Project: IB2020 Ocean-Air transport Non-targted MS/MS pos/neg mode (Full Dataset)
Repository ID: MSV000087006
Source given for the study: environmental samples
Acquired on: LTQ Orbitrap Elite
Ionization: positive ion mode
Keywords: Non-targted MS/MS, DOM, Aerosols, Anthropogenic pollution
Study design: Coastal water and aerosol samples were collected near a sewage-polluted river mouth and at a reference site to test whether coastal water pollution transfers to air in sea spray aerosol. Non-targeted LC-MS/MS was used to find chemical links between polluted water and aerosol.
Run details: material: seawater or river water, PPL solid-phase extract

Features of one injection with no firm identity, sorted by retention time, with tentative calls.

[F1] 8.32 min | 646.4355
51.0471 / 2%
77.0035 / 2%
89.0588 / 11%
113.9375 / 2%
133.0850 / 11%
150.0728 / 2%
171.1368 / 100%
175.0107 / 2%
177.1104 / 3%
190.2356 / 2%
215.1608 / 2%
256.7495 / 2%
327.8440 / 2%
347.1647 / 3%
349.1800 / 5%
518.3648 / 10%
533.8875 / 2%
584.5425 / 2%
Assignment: [M+NH4]+ of C30H60O13, probably CCCCCCCC(=O)OCCOCCOCCOCCOCCOCCOCCOCCOCCOCCOCCO.
Annotated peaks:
89.0588: C4H9O2+
133.0850: C6H13O3+
171.1368: C10H19O2+
518.3648: C27H52NO8+
Ranked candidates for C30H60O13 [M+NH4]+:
CCCCCCCC(=O)OCCOCCOCCOCCOCCOCCOCCOCCOCCOCCOCCO (71%)
CCCCC(CC)C(=O)OCCOCCOCCOCCOCCOCCOCCOCCOCCOCCOCCO (7%)
other (22%)

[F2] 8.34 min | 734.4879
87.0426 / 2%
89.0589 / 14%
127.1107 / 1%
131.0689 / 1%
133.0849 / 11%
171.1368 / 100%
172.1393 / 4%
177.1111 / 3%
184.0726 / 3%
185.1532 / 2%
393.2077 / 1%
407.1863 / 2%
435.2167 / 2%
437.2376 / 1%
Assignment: [M+NH4]+ of C34H68O15, probably CCCCCCCC(=O)OCCOCCOCCOCCOCCOCCOCCOCCOCCOCCOCCOCCOCCO. Likely class: Fatty Acyls.
Annotated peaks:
89.0589: C4H9O2+
133.0849: C6H13O3+
171.1368: C10H19O2+
Ranked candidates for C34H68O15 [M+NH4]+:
CCCCCCCC(=O)OCCOCCOCCOCCOCCOCCOCCOCCOCCOCCOCCOCCOCCO (73%)
CCCCC(CC)C(=O)OCCOCCOCCOCCOCCOCCOCCOCCOCCOCCOCCOCCOCCO (4%)
other (23%)

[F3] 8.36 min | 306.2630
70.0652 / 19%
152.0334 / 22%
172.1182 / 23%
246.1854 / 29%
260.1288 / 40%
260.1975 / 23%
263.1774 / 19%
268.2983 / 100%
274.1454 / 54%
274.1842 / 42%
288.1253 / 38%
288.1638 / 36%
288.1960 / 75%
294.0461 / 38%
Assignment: By mass alone: 70.0652 C4H8N+. Often a marker: 70.0652 (proline immonium); isomers are possible. No confident formula. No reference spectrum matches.

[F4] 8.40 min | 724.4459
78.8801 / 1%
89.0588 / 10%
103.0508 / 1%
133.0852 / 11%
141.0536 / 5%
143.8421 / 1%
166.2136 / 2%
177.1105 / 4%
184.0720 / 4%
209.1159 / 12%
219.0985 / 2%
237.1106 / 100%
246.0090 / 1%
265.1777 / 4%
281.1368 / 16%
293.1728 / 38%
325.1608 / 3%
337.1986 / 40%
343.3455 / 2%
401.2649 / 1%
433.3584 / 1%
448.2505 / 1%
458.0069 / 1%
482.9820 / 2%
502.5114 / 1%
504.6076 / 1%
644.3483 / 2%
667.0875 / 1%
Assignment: By mass alone: 141.0536 C7H9O3+, 133.0852 C6H13O3+, 89.0588 C4H9O2+. No confident formula. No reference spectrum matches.

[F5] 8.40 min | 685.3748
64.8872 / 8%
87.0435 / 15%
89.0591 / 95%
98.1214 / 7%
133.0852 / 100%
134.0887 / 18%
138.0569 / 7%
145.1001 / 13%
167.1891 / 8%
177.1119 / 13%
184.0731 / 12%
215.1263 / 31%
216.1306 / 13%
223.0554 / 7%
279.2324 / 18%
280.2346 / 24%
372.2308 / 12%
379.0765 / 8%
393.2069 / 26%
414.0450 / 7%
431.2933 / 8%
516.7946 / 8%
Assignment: By mass alone: 145.1001 C11H13+, 133.0852 C6H13O3+, 89.0591 C4H9O2+, 87.0435 C4H7O2+. Often a marker: 133.0852 (polyethylene glycol unit), 89.0591 (polyethylene glycol unit); isomers are possible. No confident formula. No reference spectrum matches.

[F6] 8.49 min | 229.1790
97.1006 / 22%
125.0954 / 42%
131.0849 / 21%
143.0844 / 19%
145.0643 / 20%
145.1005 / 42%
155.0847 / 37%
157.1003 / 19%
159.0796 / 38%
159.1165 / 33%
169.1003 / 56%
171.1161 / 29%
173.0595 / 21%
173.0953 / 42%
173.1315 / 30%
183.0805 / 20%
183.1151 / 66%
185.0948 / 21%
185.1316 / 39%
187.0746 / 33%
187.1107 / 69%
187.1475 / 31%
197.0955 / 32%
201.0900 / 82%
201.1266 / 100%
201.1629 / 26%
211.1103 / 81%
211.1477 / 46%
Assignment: The ion is C13H25O3+. A better scan would help confirm this.

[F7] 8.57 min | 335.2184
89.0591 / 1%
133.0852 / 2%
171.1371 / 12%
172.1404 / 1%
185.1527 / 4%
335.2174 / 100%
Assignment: Best ion formula, uncertain: C18H32NaO4+. A better scan would help confirm this.
Annotated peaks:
171.1371: C10H19O2+
185.1527: C11H21O2+
335.2174: C18H32NaO4+ precursor

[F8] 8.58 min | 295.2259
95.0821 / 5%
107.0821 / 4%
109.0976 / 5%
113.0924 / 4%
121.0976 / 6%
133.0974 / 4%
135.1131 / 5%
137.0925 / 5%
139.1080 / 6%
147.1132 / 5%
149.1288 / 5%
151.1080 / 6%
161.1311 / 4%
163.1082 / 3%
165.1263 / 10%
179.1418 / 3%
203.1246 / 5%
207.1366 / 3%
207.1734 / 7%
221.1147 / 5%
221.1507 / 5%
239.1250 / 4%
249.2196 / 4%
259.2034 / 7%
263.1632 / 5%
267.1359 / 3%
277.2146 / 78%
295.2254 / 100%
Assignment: The ion is C18H31O3+.
Annotated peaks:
161.1311: C12H17+
165.1263: C11H17O+
179.1418: C12H19O+
207.1734: C14H23O+
249.2196: C17H29O+
259.2034: C18H27O+
277.2146: C18H29O2+
295.2254: C18H31O3+ precursor

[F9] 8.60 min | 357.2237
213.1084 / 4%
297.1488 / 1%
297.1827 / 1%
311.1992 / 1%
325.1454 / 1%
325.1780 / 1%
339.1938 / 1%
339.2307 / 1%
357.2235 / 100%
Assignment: Best ion formula, uncertain: C17H34NaO6+. This ion alone may not settle the call.

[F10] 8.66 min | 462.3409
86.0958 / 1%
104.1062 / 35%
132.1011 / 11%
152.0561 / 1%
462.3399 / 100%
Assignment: Tentatively LDGCC 14:0, CCCCCCCCCCCCCC(=O)OCC(O)COC(OCC[N+](C)(C)C)C(=O)[O-] or a related isomer (C24H47NO7, [M+H]+).
Annotated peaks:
104.1062: C5H14NO+
132.1011: C6H14NO2+
462.3399: C24H48NO7+ precursor
Ranked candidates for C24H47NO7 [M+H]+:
LDGCC 14:0, CCCCCCCCCCCCCC(=O)OCC(O)COC(OCC[N+](C)(C)C)C(=O)[O-] (63%)
other (37%)

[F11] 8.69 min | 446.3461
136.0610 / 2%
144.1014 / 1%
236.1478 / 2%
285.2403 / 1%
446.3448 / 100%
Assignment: The ion is C24H48NO6+. A better scan would help confirm this.
Annotated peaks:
144.1014: C7H14NO2+
236.1478: C10H22NO5+
285.2403: C17H33O3+
446.3448: C24H48NO6+ precursor

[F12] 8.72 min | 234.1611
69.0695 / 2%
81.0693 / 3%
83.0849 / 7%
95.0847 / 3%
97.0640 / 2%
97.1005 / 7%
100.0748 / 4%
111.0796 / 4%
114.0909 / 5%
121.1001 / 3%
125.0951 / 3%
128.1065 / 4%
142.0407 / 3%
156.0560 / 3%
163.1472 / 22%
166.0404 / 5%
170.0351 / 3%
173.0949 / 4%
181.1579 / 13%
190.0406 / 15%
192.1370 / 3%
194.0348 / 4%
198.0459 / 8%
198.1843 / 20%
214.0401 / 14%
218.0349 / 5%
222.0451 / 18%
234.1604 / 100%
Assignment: Best ion formula, uncertain: C12H25ClNO+.

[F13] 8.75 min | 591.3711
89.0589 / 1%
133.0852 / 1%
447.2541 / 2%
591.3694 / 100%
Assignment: Ion C28H56NaO11+, likely [M+Na]+ of C28H56O11; structure open. This ion alone may not settle the call.
Annotated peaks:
89.0589: C4H9O2+
133.0852: C6H13O3+
447.2541: C20H40NaO9+
591.3694: C28H56NaO11+ precursor

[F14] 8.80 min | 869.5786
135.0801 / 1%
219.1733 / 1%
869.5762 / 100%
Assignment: Best ion formula, uncertain: C42H86NaO16+. This ion alone may not settle the call.
Annotated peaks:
135.0801: C9H11O+
219.1733: C15H23O+
869.5762: C42H86NaO16+ precursor

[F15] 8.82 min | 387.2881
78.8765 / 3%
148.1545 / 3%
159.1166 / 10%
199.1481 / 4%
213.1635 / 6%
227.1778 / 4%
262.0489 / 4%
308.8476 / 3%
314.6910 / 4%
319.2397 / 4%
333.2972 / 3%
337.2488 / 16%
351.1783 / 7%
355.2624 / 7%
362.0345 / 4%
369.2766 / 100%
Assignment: Likely Cholic Acid, Methyl Ester, COC(=O)CCC(C)C1CCC2C3C(O)CC4CC(O)CCC4(C)C3CC(O)C12C or a close isomer (C25H42O5, [M+H-2H2O]+). Likely class: Steroids and steroid derivatives. A better scan would help confirm this.
Annotated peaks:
159.1166: C12H15+
227.1778: C17H23+
319.2397: C24H31+
369.2766: C25H37O2+
Ranked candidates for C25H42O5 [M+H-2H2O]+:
Cholic Acid, Methyl Ester, COC(=O)CCC(C)C1CCC2C3C(O)CC4CC(O)CCC4(C)C3CC(O)C12C (33%)
other (67%)
